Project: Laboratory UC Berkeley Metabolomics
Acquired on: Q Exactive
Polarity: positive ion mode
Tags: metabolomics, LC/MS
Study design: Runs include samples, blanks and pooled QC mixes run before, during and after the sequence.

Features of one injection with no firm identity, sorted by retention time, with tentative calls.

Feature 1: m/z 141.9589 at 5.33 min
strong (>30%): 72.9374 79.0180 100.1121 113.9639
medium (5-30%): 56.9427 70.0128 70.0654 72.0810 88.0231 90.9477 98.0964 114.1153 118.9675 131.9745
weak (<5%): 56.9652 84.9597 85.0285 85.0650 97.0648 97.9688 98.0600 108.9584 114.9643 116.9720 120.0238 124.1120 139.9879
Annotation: Mass differences fit CO to 113.9639.

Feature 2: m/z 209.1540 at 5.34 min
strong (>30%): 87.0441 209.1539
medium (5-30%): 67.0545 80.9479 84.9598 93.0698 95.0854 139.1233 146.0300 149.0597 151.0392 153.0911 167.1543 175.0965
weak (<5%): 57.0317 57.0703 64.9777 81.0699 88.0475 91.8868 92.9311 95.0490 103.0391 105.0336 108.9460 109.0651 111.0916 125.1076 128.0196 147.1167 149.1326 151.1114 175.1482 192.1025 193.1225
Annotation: The ion is C13H21O2+. This scan alone may not settle the call.

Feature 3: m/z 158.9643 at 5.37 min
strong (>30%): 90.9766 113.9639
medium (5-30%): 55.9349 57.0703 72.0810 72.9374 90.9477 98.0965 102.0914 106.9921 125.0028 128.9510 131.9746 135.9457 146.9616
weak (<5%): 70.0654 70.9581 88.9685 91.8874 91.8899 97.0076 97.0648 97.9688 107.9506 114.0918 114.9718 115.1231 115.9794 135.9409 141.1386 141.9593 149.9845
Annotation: Reads as inorganic or metal-containing ion. This scan alone may not settle the call.

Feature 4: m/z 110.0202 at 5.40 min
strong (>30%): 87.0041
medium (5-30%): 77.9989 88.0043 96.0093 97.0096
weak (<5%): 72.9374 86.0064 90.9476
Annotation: Likely magnesium adduct ion: MgC2H4N3O+. This scan alone may not settle the call.

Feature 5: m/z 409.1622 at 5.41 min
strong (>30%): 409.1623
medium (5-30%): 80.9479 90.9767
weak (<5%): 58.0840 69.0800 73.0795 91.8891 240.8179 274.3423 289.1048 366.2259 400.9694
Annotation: Best ion formula, uncertain: C22H26NaO6+. This scan alone may not settle the call.

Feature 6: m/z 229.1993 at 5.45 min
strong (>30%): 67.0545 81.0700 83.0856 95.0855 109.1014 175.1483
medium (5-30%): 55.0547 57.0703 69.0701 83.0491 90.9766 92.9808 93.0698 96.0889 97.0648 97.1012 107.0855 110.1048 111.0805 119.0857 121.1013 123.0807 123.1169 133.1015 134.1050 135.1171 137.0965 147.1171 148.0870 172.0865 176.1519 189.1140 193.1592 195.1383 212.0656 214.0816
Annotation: The ion is C13H26NO2+. The selected precursor is its M+1 isotope peak.

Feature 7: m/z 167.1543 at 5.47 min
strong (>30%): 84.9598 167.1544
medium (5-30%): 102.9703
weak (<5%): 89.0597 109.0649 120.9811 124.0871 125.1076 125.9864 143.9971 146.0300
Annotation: Best ion formula, uncertain: C10H19N2+. The call may need more than this one scan. Some main peaks are unassigned, so the spectrum may be mixed.

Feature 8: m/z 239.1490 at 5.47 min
strong (>30%): 89.0597 [C4H9O2+] 90.9767 133.0862 [C6H13O3+] 167.9937 222.0406
medium (5-30%): 53.9231 55.0547 [C4H7+] 59.0496 [C3H7O+] 69.0701 [C5H9+] 70.9311 73.0287 [C3H5O2+] 81.0701 [C6H9+] 93.0698 [C7H9+] 95.0854 [C7H11+] 100.1121 105.0334 [C7H5O+] 107.0858 [C8H11+] 109.1013 [C8H13+] 111.0803 [C7H11O+] 121.1013 [C9H13+] 123.0806 [C8H11O+] 126.1283 139.1123 [C9H15O+] 149.0963 [C10H13O+] 157.9728 167.1548 173.0612 195.1233 [C8H19O5+] 198.2224 205.1224
Annotation: Tentatively pentaethylene glycol, OCCOCCOCCOCCOCCO (C10H22O6, [M+H]+). Likely class: Organooxygen compounds.
Candidates for C10H22O6 [M+H]+, with the chance of each: 64% pentaethylene glycol, OCCOCCOCCOCCOCCO; 3% CC(O)OC(C)OC(C)OC(C)OC(C)O (in silico); 33% other
